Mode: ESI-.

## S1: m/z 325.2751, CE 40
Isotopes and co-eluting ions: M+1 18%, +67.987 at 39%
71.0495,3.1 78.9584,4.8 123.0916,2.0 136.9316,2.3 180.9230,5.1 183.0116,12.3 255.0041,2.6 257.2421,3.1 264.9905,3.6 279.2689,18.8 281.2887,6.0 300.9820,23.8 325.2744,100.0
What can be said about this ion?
The ion is C20H37O3-. Retention time: 10.5 min.

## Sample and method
Sample origin: Triticum aestivum
Instrument: Thermo Q Exactive HF-X Orbitrap
Preparation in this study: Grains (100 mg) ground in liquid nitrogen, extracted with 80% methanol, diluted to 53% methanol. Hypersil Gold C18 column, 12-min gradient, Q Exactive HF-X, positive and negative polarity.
Study design: Two high-quality wheat cultivars with different processing quality were compared by untargeted metabolomics of mature grains. The design compares cultivar ZM7698 with ZM22 (the control), with six replicates each, in positive and negative ionisation modes.
Sample metadata: method: negative polarity, C18; extract: 80% methanol; strain: Zhoumai 22; material: grain
Title: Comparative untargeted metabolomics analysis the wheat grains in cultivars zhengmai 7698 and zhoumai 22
